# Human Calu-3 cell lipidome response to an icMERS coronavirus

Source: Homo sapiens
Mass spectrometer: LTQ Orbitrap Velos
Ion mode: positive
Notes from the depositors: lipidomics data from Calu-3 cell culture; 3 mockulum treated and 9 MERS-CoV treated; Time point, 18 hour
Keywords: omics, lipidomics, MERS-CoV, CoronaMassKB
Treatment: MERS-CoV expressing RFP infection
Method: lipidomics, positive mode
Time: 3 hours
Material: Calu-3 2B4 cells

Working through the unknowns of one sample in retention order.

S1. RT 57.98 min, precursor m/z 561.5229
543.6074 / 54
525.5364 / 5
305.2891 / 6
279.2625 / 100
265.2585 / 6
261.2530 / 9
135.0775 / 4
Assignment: Best ion formula, uncertain: C37H69O3+. A better scan would help confirm this. Much of the strong signal is not assigned to this ion.

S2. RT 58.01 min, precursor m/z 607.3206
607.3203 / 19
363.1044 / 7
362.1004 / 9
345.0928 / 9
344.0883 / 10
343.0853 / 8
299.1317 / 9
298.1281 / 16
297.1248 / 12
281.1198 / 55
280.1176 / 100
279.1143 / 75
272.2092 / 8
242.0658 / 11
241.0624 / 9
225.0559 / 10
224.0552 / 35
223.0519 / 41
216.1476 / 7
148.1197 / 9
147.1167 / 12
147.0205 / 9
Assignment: Best ion formula, uncertain: C33H51O6P2+. What was isolated is the M+2 isotope of that ion.

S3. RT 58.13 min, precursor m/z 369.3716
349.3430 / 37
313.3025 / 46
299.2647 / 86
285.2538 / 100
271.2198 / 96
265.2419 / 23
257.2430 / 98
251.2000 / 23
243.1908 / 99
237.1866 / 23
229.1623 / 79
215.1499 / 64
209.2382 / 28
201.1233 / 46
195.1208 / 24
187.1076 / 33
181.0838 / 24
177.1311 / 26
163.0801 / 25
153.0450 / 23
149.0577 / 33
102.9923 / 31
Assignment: Best ion formula, uncertain: C24H49O2+. Much of the strong signal is not assigned to this ion.

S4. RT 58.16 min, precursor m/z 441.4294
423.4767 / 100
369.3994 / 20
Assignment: Best ion formula, uncertain: C28H57O3+. This ion alone may not settle the call. Much of the strong signal is not assigned to this ion.

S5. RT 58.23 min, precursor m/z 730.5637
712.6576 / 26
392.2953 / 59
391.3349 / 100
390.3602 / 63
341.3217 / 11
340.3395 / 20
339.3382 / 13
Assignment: Best ion formula, uncertain: C41H79NO7P+. What was isolated is the M+2 isotope of that ion. Confidence 0.57.

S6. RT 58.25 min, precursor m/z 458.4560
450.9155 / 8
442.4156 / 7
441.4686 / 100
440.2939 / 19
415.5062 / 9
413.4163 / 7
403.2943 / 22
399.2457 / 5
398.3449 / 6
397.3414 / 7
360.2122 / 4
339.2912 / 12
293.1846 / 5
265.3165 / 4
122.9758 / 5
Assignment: Best ion formula, uncertain: C28H60NO3+. A better scan would help confirm this. Much of the strong signal is not assigned to this ion.

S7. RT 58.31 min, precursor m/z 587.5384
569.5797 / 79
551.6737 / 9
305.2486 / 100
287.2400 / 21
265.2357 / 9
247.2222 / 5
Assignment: Best ion formula, uncertain: C39H71O3+. A better scan would help confirm this.

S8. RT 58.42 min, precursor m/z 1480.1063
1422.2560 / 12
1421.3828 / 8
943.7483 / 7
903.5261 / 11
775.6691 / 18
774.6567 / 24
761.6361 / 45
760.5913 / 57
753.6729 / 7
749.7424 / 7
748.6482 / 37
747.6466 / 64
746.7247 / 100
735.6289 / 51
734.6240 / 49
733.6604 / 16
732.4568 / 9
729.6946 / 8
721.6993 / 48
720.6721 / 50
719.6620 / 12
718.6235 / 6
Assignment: Best ion formula, uncertain: C84H157N2O14P2+. This ion alone may not settle the call. Much of the strong signal is not assigned to this ion.

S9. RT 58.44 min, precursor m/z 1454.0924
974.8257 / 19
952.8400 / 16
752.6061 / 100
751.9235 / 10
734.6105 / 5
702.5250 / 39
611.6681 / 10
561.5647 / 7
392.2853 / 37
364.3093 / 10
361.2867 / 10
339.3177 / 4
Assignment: Best ion formula, uncertain: C80H156N2NaO14P2+. This ion alone may not settle the call. Much of the strong signal is not assigned to this ion.

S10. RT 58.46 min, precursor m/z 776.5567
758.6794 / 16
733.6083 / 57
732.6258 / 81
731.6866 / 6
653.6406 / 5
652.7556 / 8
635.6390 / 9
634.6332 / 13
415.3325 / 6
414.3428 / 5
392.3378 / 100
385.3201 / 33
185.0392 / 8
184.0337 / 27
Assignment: Best ion formula, uncertain: C45H79NO7P+. Much of the strong signal is not assigned to this ion.

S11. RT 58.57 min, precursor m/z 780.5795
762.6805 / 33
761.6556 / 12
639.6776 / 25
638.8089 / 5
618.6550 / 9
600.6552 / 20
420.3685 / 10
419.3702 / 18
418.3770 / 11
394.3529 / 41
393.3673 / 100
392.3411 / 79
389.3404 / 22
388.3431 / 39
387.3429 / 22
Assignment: Composition C45H81NO7P+; not identified further. What was isolated is the M+2 isotope of that ion.

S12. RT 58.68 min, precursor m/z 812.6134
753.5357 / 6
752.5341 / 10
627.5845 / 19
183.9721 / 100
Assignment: Composition C46H87NO8P+; not identified further. A better scan would help confirm this. Much of the strong signal is not assigned to this ion.

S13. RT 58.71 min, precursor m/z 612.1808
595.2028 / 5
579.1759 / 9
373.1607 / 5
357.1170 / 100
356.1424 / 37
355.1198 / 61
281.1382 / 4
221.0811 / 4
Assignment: Reads as siloxane background ion. A better scan would help confirm this. Confidence 0.93.

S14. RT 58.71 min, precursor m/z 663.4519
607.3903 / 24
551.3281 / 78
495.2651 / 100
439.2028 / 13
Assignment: [M+H]+ of C42H63O4P; probably Tris(2,4-di-tert-butylphenyl)phosphate, CC(C)(C)c1ccc(OP(=O)(Oc2ccc(C(C)(C)C)cc2C(C)(C)C)Oc2ccc(C(C)(C)C)cc2C(C)(C)C)c(C(C)(C)C)c1 or a near isomer. Class: Organic phosphoric acids and derivatives. Confidence 0.75.
Fragment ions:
- 439.2028 C26H32O4P+
- 495.2651 C30H40O4P+ (loss of C12H24)
- 551.3281 C34H48O4P+ (loss of C8H16)
- 607.3903 C38H56O4P+ (loss of C4H8)
Possible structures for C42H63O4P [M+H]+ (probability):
- Tris(2,4-di-tert-butylphenyl)phosphate, CC(C)(C)c1ccc(OP(=O)(Oc2ccc(C(C)(C)C)cc2C(C)(C)C)Oc2ccc(C(C)(C)C)cc2C(C)(C)C)c(C(C)(C)C)c1 (40%)
- tris(3,5-ditert-butylphenyl) phosphate, CC(C)(C)c1cc(OP(=O)(Oc2cc(C(C)(C)C)cc(C(C)(C)C)c2)Oc2cc(C(C)(C)C)cc(C(C)(C)C)c2)cc(C(C)(C)C)c1 (4%)
- something else (56%)

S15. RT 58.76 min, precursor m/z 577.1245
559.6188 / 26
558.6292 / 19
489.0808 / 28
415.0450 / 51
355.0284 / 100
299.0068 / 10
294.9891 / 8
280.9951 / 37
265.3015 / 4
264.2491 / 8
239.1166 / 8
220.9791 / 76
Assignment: Reads as siloxane background ion. A better scan would help confirm this. Confidence 0.93.

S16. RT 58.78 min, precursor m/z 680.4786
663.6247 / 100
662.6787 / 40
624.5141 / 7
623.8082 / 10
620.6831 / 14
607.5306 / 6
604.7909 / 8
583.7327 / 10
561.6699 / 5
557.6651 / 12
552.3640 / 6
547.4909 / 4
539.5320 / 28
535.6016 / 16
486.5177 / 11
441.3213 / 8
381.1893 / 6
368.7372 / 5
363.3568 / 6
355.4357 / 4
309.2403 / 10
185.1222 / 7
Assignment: Best ion formula, uncertain: C42H67NO4P+. This ion alone may not settle the call. Much of the strong signal is not assigned to this ion.

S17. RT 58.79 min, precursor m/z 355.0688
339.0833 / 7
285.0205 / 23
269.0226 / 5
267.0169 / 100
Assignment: Reads as siloxane background ion. A better scan would help confirm this. Confidence 0.93.

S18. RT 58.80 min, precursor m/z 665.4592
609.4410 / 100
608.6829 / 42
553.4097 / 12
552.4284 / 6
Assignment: Tentatively Tris(2,4-di-tert-butylphenyl)phosphate, CC(C)(C)c1ccc(OP(=O)(Oc2ccc(C(C)(C)C)cc2C(C)(C)C)Oc2ccc(C(C)(C)C)cc2C(C)(C)C)c(C(C)(C)C)c1 (C42H63O4P, [M+H]+). What was isolated is the M+2 isotope of that ion. Confidence 0.58.

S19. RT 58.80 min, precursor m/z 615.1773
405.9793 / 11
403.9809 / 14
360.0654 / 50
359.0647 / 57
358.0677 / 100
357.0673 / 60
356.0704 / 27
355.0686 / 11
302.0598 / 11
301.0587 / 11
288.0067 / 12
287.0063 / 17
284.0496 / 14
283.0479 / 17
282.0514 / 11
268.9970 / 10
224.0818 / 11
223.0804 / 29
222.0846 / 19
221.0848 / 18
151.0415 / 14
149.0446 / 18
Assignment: Tentative formulas, best first: C27H32N2NaO13+ 0.10.

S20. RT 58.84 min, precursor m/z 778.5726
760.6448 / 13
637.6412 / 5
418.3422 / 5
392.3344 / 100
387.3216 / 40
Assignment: Composition C45H81NO7P+; not identified further. A better scan would help confirm this.

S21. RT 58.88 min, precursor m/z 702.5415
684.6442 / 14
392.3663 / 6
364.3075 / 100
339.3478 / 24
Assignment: Composition C39H77NO7P+; not identified further. A better scan would help confirm this.

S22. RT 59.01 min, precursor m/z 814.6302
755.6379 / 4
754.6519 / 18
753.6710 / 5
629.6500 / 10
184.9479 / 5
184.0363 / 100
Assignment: Ion C46H89NO8P+, likely [M+H]+ of C46H88NO8P; structure open. Class: Glycerophospholipids. Confidence 0.85.
Fragment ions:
- 184.0363 C4H11NO5P+
- 184.9479 C2H2O8P+
